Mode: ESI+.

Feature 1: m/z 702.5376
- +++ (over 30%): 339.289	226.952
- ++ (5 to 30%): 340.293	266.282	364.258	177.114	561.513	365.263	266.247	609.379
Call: C39H77NO7P+; most likely C39H73O7P as [M+NH4]+. No structure assigned. Class: Glycerophospholipids. Estimated probability 0.85. Eluted at 596 s.
Peaks:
  339.289 C21H39O3+
  266.247 C17H32NO+

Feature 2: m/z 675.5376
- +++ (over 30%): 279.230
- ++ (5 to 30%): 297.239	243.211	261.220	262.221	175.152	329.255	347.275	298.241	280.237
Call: A weak lead: SM 32:1;O2, C37H75N2O6P, [M+H]+. This scan alone may not settle the call. Estimated probability 0.63. Eluted at 451 s.
Peaks:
  347.275 C26H35+
  243.211 C18H27+

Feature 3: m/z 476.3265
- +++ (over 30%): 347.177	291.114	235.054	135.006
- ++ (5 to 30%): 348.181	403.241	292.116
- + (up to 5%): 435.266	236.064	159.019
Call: Tentatively bis(2,4-ditert-butylphenyl) hydrogen phosphite, CC(C)(C)c1ccc(OP(O)Oc2ccc(C(C)(C)C)cc2C(C)(C)C)c(C(C)(C)C)c1 (C28H43O3P, [M+NH4]+). Class: Benzene and substituted derivatives. Estimated probability 0.56. Eluted at 579 s.
Ranked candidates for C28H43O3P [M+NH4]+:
  0.56 bis(2,4-ditert-butylphenyl) hydrogen phosphite, CC(C)(C)c1ccc(OP(O)Oc2ccc(C(C)(C)C)cc2C(C)(C)C)c(C(C)(C)C)c1
  0.44 other
Peaks:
  403.241 C24H36O3P+
  347.177 C20H28O3P+
  291.114 C16H20O3P+

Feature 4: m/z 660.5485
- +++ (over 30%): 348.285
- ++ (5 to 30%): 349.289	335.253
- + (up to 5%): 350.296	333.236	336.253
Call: Ion formula probably C41H74NO5+. Eluted at 473 s.

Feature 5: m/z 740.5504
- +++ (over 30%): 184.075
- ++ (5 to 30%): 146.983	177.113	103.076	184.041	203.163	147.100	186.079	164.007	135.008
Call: A weak lead: PC O-34:4, C42H78NO7P, [M+H]+. Estimated probability 0.58. Eluted at 553 s.
Peaks:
  203.163 C11H23O3+
  184.041 C11H6NO2+
  103.076 C5H11O2+

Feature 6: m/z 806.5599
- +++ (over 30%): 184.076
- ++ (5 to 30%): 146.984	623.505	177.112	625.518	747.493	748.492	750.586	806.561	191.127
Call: Ion formula probably C46H81NO8P+. Estimated probability 0.58. Eluted at 547 s.
Peaks:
  748.492 C42H71NO8P+
  747.493 C43H72O8P+
  191.127 C9H19O4+
  184.076 C12H10NO+
  146.984 C4H4O4P+

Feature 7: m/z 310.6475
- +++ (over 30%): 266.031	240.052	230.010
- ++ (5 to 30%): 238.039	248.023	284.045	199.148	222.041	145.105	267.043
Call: Unassigned. Eluted at 381 s.

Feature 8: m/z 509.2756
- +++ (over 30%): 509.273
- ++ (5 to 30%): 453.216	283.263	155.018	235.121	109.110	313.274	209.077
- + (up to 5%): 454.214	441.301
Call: Losses from the precursor: C4H8 to 453.216. Eluted at 530 s.

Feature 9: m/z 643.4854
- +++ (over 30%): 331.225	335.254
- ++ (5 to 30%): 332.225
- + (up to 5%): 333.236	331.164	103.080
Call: Tentative formulas, best first: C35H67N2O8+ (score 0.11, explains 76%). Eluted at 480 s.

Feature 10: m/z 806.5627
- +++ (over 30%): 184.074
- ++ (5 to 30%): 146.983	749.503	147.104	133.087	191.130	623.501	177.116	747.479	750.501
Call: C46H81NO8P+; most likely C46H80NO8P as [M+H]+. No structure assigned. Class: Glycerophospholipids. Estimated probability 0.82. Eluted at 540 s.
Peaks:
  749.503 C42H72NO8P+•
  184.074 C5H15NO4P+
  147.104 C10H13N+•
  146.983 C4H4O4P+

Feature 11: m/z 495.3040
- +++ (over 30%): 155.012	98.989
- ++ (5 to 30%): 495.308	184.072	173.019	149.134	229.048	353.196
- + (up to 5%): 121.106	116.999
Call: Ion formula probably C24H48O8P+. This scan alone may not settle the call. Estimated probability 0.78. Eluted at 437 s.
Peaks:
  495.308 C24H48O8P+ (precursor)
  184.072 C9H12O4+•
  149.134 C11H17+

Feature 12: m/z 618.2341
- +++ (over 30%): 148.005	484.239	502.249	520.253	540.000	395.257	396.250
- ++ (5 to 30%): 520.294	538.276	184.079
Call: Ion formula probably C26H45NNaO10S2+. Class: Steroids and steroid derivatives. Estimated probability 0.66. Eluted at 391 s.
Peaks:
  538.276 C26H43NaO10+•
  184.079 C9H14NOS+
  148.005 C2H7NNaO3S+

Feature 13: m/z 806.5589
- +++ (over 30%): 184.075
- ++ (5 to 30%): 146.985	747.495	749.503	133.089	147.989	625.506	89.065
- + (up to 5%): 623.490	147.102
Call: Ion formula probably C46H81NO8P+. Estimated probability 0.58. Eluted at 534 s.
Peaks:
  749.503 C42H72NO8P+•
  747.495 C43H72O8P+
  184.075 C12H10NO+
  146.985 C4H4O4P+

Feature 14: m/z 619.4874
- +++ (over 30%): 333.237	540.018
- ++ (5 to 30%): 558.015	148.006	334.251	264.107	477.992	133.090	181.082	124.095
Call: Ion formula probably C36H68NaO6+. This scan alone may not settle the call. Some main peaks are unassigned, so the spectrum may be mixed. Eluted at 470 s.

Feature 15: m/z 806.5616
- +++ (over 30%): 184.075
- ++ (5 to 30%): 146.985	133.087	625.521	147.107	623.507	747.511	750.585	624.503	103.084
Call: C46H81NO8P+; most likely C46H80NO8P as [M+H]+. No structure assigned. Estimated probability 0.93. Eluted at 516 s.
Peaks:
  184.075 C12H10NO+
  146.985 C4H4O4P+

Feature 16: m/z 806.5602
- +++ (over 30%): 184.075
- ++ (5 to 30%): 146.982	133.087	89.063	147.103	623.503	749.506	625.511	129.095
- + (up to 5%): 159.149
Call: C46H81NO8P+; most likely C46H80NO8P as [M+H]+. No structure assigned. Class: Glycerophospholipids. Estimated probability 0.75. Eluted at 532 s.
Peaks:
  184.075 C12H10NO+
  147.103 C7H15O3+

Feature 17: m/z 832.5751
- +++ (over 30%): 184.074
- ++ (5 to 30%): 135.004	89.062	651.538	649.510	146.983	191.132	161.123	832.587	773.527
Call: A weak lead: PC 40:7, C48H82NO8P, [M+H]+. Estimated probability 0.64. Eluted at 576 s.
Peaks:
  191.132 C12H17NO+•
  184.074 C5H15NO4P+

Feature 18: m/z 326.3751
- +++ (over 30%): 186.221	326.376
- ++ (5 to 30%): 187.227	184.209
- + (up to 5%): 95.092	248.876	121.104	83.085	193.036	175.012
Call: Tentatively Didecyl-dimethylammonium, CCCCCCCCCC[N+](C)(C)CCCCCCCCCC or a related isomer (C22H48N, [M]+). Class: Organonitrogen compounds. This scan alone may not settle the call. Estimated probability 0.66. Eluted at 496 s.
Ranked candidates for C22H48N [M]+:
  0.27 Didecyl-dimethylammonium, CCCCCCCCCC[N+](C)(C)CCCCCCCCCC
  0.73 other
Peaks:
  326.376 C22H48N+ (precursor)
  186.221 C12H28N+

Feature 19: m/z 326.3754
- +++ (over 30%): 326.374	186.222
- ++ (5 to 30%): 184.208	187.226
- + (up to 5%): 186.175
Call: Tentative formulas, best first: C22H48N+ (score 0.73, explains 52%). Under C22H48N+: peaks explained: 186.222 C12H28N+, 184.208 C12H26N+. Eluted at 495 s.

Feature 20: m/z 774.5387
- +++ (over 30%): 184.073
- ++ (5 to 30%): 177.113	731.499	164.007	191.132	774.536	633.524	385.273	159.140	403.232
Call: Ion formula probably C45H77NO7P+. Class: Glycerophospholipids. Estimated probability 0.75. Eluted at 566 s.
Peaks:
  774.536 C45H77NO7P+ (precursor)
  731.499 C43H72O7P+
  403.232 C30H29N+•
  191.132 C12H17NO+•
  184.073 C5H15NO4P+

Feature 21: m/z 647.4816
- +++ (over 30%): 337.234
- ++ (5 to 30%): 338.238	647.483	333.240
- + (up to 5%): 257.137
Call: Ion formula probably C37H68NaO7+. Another ion of the same compound would help confirm this. Estimated probability 0.69. Eluted at 528 s.
Peaks:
  337.234 C18H34NaO4+
  333.240 C19H34NaO3+

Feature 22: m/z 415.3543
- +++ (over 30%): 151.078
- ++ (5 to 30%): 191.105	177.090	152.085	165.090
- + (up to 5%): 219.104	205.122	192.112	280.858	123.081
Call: Ion formula probably C28H47O2+. This scan alone may not settle the call. Some main peaks are unassigned, so the spectrum may be mixed. Eluted at 538 s.

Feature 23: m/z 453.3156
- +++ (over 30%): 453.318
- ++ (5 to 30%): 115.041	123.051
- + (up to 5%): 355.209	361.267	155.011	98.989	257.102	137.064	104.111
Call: Ion formula probably C24H46NaO6+. This scan alone may not settle the call. Eluted at 414 s.

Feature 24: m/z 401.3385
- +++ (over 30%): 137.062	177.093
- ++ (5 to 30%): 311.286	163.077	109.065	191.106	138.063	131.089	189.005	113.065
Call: Ion formula probably C27H45O2+. This scan alone may not settle the call. Some main peaks are unassigned, so the spectrum may be mixed. Eluted at 519 s.

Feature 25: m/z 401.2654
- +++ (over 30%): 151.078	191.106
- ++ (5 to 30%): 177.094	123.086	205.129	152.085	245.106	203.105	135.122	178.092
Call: Ion formula probably C25H37O4+. Some main peaks are unassigned, so the spectrum may be mixed. Eluted at 439 s.

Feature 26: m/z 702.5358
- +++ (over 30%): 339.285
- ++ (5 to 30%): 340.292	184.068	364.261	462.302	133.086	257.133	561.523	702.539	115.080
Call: Composition C39H77NO7P+; not identified further. This scan alone may not settle the call. Some main peaks are unassigned, so the spectrum may be mixed. Eluted at 593 s.

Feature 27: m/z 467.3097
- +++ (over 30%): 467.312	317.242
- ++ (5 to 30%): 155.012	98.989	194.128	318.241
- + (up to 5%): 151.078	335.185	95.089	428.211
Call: Ion formula probably C23H48O7P+. This scan alone may not settle the call. Estimated probability 0.72. Eluted at 439 s.

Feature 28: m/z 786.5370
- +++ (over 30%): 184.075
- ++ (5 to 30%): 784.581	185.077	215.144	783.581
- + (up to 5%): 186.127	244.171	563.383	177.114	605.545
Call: Ion formula probably C46H77NO7P+. Another ion of the same compound would help confirm this. Estimated probability 0.58. Eluted at 590 s.
Peaks:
  215.144 C15H19O+
  186.127 C13H16N+

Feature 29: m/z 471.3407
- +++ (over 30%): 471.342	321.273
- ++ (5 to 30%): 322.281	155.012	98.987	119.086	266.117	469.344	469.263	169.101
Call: Ion formula probably C28H48NaO4+. This scan alone may not settle the call. Eluted at 477 s.

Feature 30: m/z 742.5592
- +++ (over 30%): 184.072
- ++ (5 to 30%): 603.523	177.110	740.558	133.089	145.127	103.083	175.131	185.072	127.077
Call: A weak lead: PC O-34:4, C42H78NO7P, [M+H]+. The selected precursor is its M+2 isotope peak. Estimated probability 0.56. Eluted at 548 s.

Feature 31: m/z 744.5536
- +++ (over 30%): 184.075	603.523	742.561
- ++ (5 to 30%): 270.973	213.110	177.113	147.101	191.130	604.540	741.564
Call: Ion formula probably C41H79NO8P+. This scan alone may not settle the call. Estimated probability 0.72. Eluted at 572 s.
Peaks:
  604.540 C35H75NO4P+
  191.130 C12H17NO+•
  147.101 C7H15O3+

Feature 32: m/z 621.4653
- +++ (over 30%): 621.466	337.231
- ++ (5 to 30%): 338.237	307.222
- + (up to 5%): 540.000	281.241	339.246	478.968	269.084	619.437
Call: Ion formula probably C35H66NaO7+. This scan alone may not settle the call. Eluted at 507 s.

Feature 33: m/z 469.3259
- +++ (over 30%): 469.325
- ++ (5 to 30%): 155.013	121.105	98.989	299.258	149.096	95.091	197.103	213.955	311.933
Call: Unassigned. Eluted at 396 s.

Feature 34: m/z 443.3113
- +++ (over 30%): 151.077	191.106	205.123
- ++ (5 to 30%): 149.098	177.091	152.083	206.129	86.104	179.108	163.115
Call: Composition C28H43O4+; not identified further. Class: Prenol lipids. Estimated probability 0.99. Eluted at 485 s.
Peaks:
  205.123 C13H17O2+
  191.106 C12H15O2+
  179.108 C11H15O2+
  177.091 C11H13O2+

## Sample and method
Sample origin: Mus musculus
MS platform: maXis 4G
Preparation in this study: Samples extracted with methanol-water (7:3) with sulfadimethoxine internal standard; reverse phase C18 LC-MS on a maXis qTOF, positive electrospray.
Material: feces
Treatment: vehicle
Time: time point 1
Extract: methanol-water (7:3)
Title: Bile acids gavage experiment
Accession: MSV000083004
